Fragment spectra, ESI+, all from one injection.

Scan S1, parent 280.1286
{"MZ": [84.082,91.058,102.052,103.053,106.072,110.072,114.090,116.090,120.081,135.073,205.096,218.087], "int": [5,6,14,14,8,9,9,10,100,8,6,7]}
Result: Candidate ion formulas, none certain: C13H18N3O4+ 0.40. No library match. Elutes at 0.7 min.

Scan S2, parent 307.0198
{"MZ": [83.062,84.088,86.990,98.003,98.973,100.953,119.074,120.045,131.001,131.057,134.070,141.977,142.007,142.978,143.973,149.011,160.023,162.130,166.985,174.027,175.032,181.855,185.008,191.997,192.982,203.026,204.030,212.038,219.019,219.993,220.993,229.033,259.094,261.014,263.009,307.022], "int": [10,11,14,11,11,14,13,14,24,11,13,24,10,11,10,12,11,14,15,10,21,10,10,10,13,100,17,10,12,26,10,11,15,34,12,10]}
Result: Precursor loses CH2O2 to 261.014. Best ion formula, uncertain: C13H11N2O3S2+. Elutes at 5.2 min.

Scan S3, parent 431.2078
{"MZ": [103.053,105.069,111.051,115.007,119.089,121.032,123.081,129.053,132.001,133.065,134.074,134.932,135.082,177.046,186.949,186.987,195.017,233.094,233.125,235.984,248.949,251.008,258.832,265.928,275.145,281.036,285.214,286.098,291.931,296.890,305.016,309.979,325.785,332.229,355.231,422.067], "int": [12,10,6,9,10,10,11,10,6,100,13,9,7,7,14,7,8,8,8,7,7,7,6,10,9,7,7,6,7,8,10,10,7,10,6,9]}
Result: Best ion formula, uncertain: C24H31O7+. This scan alone may not settle the call. Elutes at 6.0 min.

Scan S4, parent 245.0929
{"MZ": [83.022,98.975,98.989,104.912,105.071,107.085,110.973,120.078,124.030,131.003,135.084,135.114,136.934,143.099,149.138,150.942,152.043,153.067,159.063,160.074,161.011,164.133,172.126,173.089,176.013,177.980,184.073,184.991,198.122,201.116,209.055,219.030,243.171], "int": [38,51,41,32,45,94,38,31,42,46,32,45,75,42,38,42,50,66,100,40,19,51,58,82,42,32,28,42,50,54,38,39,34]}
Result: No formula scored well. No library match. Elutes at 6.2 min.

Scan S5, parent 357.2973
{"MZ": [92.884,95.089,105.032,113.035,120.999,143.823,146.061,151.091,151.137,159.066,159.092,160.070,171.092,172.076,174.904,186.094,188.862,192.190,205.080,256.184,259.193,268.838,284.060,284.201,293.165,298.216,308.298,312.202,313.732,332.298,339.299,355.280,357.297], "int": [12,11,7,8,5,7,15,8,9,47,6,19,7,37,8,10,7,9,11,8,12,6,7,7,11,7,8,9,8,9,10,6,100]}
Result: Best ion formula, uncertain: C24H38NO+. What was isolated is the M+1 isotope of that ion. Elutes at 8.7 min.

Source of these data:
Species named by the depositors: Homo sapiens
Acquired on: maXis
Preparation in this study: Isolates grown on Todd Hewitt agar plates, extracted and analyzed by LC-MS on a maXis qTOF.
Medium: Todd Hewitt agar
Material: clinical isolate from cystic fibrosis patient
Study: CF Strains Todd Hewitt Agar
